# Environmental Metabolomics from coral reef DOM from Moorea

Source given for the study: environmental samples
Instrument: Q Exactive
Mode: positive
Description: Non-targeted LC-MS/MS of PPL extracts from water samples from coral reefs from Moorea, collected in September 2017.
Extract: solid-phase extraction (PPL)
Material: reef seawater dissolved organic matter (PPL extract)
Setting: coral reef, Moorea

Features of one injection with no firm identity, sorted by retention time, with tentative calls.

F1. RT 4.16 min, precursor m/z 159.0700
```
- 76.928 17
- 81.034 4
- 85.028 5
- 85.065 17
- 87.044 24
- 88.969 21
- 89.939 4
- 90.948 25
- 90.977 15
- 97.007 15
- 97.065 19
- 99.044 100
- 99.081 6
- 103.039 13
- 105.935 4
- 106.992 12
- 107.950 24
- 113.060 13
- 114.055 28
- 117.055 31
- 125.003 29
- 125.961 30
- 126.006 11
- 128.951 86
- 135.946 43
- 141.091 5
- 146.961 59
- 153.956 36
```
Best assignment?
Reads as inorganic or metal-containing ion. A better scan would help confirm this.

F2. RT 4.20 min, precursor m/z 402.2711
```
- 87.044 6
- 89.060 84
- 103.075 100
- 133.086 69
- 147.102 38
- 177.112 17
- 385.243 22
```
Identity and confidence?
[M+NH4]+ of C17H36O9, probably COCCOCCOCCOCCOCCOCCOCCOCCO.
Chance of each structure for C17H36O9 [M+NH4]+: 77% COCCOCCOCCOCCOCCOCCOCCOCCO; 23% none of these

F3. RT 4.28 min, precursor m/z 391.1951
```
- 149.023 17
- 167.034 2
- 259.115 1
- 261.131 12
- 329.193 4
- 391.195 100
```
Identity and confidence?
Ranked ion formulas (unconfirmed): C22H31O4S+, score 0.10. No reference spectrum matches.

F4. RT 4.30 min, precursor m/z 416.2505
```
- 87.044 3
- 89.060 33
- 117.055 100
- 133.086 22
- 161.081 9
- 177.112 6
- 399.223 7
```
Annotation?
Peaks explained: 117.055 C5H9O3+, 89.060 C4H9O2+. Tentatively COC(=O)COCCOCCOCCOCCOCCOCCOCCO or a related isomer (C17H34O10, [M+NH4]+).
Chance of each structure for C17H34O10 [M+NH4]+: 38% COC(=O)COCCOCCOCCOCCOCCOCCOCCO; 62% none of these

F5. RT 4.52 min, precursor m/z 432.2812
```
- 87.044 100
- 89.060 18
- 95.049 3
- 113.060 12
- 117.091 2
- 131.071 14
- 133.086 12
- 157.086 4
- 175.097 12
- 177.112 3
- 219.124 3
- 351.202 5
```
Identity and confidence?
[M+NH4]+ of C18H38O10, probably Nonaethylene glycol, OCCOCCOCCOCCOCCOCCOCCOCCOCCO.
Chance of each structure for C18H38O10 [M+NH4]+: 79% Nonaethylene glycol, OCCOCCOCCOCCOCCOCCOCCOCCOCCO; 21% none of these

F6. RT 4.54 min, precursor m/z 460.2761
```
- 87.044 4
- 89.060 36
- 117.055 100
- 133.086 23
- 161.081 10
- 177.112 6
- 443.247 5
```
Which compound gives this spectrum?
[M+NH4]+ of C19H38O11, probably COC(=O)COCCOCCOCCOCCOCCOCCOCCOCCO.
Chance of each structure for C19H38O11 [M+NH4]+: 74% COC(=O)COCCOCCOCCOCCOCCOCCOCCOCCO; 5% O=C(O)CCOCCOCCOCCOCCOCCOCCOCCOCCO; 21% none of these

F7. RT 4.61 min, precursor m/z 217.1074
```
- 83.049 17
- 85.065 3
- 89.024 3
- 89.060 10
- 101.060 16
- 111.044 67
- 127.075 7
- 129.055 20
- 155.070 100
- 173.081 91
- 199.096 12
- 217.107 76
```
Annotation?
Mass differences fit H2O to 199.096. [M+H]+ of C10H16O5; best candidate, uncertain: Lactone G (AA-DEG), O=C1CCCCC(=O)OCCOCCO1.
Chance of each structure for C10H16O5 [M+H]+: 62% Lactone G (AA-DEG), O=C1CCCCC(=O)OCCOCCO1; 38% none of these

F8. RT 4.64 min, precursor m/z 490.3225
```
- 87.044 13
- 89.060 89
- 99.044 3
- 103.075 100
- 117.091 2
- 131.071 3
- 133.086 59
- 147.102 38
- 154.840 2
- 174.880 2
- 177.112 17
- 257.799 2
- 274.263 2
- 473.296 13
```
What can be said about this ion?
Mass differences fit NH3 to 473.296. [M+NH4]+ of C21H44O11, probably COCCOCCOCCOCCOCCOCCOCCOCCOCCOCCO.
Chance of each structure for C21H44O11 [M+NH4]+: 75% COCCOCCOCCOCCOCCOCCOCCOCCOCCOCCO; 25% none of these

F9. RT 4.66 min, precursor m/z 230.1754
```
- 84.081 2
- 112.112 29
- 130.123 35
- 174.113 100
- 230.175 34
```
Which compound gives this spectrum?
Mass differences fit C4H8 to 174.113. Fragments: 174.113 C8H16NO3+, 130.123 C7H16NO+. [M+H]+ of C12H23NO3, probably Icaridin, CCC(C)OC(=O)N1CCCCC1CCO.
Chance of each structure for C12H23NO3 [M+H]+: 81% Icaridin, CCC(C)OC(=O)N1CCCCC1CCO; 19% none of these

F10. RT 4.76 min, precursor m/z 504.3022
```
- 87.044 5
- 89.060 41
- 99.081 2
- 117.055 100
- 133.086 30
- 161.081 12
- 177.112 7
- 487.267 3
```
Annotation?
Main product ions: 117.055 C5H9O3+, 89.060 C4H9O2+. [M+NH4]+ of C21H42O12, probably COC(=O)COCCOCCOCCOCCOCCOCCOCCOCCOCCO.
Chance of each structure for C21H42O12 [M+NH4]+: 78% COC(=O)COCCOCCOCCOCCOCCOCCOCCOCCOCCO; 22% none of these

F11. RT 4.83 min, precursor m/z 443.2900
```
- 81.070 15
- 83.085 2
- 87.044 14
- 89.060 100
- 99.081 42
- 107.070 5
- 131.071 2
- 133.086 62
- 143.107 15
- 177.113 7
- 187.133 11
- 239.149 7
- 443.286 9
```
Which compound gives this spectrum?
Small ions: 143.107 C8H15O2+, 133.086 C6H13O3+, 99.081 C6H11O+, 89.060 C4H9O2+, 87.044 C4H7O2+, 81.070 C6H9+. Commonly read as 133.086 (polyethylene glycol unit), 89.060 (polyethylene glycol unit), though other structures fit. No confident formula. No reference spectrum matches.

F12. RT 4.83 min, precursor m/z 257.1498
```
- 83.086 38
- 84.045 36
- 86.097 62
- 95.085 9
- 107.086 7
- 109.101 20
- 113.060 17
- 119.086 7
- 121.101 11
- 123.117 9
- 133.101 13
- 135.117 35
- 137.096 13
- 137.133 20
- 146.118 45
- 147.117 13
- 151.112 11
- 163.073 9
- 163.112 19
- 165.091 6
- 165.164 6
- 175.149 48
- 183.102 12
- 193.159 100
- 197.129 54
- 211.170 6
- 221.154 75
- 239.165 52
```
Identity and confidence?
Mass differences fit C2H4O2 to 197.129. Composition C12H21N2O4+; not identified further. Likely class: Carboxylic acids and derivatives. A better scan would help confirm this.
Chance of each structure for C12H20N2O4 [M+H]+: 15% Pyroglutamylleucine methyl ester, COC(=O)C(CC(C)C)NC(=O)C1CCC(=O)N1; 85% none of these

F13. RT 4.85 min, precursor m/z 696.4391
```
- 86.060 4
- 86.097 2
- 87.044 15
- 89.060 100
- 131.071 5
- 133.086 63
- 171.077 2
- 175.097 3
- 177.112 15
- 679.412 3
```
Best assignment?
[M+NH4]+ of C30H62O16, probably HO-PEG15-OH, OCCOCCOCCOCCOCCOCCOCCOCCOCCOCCOCCOCCOCCOCCOCCO. Likely class: Organooxygen compounds.
Chance of each structure for C30H62O16 [M+NH4]+: 89% HO-PEG15-OH, OCCOCCOCCOCCOCCOCCOCCOCCOCCOCCOCCOCCOCCOCCOCCO; 11% none of these

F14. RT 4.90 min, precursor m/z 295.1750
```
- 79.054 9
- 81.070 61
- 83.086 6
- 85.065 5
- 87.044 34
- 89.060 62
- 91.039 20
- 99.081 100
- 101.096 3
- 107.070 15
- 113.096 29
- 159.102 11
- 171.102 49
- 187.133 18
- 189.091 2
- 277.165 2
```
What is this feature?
Likely formula C13H26O7 ([M+H]+, ion C13H27O7+). A better scan would help confirm this.

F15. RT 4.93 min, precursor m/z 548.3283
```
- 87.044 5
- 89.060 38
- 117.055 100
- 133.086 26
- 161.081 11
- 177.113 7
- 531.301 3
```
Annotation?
Assigned ions: 177.113 C8H17O4+, 161.081 C7H13O4+, 133.086 C6H13O3+, 117.055 C5H9O3+, 89.060 C4H9O2+, 87.044 C4H7O2+. [M+NH4]+ of C23H46O13, probably COC(=O)COCCOCCOCCOCCOCCOCCOCCOCCOCCOCCO. Likely class: Carboxylic acids and derivatives.
Chance of each structure for C23H46O13 [M+NH4]+: 73% COC(=O)COCCOCCOCCOCCOCCOCCOCCOCCOCCOCCO; 4% O=C(O)CCOCCOCCOCCOCCOCCOCCOCCOCCOCCOCCO; 23% none of these

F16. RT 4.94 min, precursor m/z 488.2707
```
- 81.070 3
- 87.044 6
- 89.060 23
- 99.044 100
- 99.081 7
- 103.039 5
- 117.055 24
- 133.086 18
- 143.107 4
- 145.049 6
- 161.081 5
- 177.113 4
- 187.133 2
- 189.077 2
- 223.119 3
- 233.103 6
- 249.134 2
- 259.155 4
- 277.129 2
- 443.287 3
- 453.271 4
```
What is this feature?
[M+NH4]+ of C20H38O12; best candidate, uncertain: O=C(O)CCOCCOCCOCCOCCOCCOCCOCCOCCC(=O)O.
Chance of each structure for C20H38O12 [M+NH4]+: 61% O=C(O)CCOCCOCCOCCOCCOCCOCCOCCOCCC(=O)O; 7% COC(=O)COCCOCCOCCOCCOCCOCCOCCOCC(=O)OC; 32% none of these

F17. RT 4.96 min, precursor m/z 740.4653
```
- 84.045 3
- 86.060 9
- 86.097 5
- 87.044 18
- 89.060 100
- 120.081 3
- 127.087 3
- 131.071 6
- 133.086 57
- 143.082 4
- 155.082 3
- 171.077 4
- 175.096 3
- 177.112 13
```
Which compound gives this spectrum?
[M+NH4]+ of C32H66O17, probably HO-PEG16-OH, OCCOCCOCCOCCOCCOCCOCCOCCOCCOCCOCCOCCOCCOCCOCCOCCO.
Chance of each structure for C32H66O17 [M+NH4]+: 82% HO-PEG16-OH, OCCOCCOCCOCCOCCOCCOCCOCCOCCOCCOCCOCCOCCOCCOCCOCCO; 18% none of these

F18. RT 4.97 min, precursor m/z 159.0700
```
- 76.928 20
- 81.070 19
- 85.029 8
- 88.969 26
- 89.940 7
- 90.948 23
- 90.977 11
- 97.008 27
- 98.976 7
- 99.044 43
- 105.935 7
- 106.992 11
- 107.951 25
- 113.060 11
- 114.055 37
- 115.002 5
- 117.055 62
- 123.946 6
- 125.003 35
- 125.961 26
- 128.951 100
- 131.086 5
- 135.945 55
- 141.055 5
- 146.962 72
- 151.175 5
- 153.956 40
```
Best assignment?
Reads as inorganic or metal-containing ion. A better scan would help confirm this.

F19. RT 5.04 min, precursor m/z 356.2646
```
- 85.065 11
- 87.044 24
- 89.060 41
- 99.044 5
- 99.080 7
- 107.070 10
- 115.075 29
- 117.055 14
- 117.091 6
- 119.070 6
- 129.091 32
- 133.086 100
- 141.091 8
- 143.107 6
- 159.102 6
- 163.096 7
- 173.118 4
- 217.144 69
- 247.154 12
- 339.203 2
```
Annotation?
Likely formula C16H34O7 ([M+NH4]+, ion C16H38NO7+). A better scan would help confirm this.
Chance of each structure for C16H34O7 [M+NH4]+: 7% OCCCOCCCOCCCOCCCOCCOCCO (in silico); 6% CC(O)COC(C)COC(C)COC(C)COCCOCCO; 87% none of these
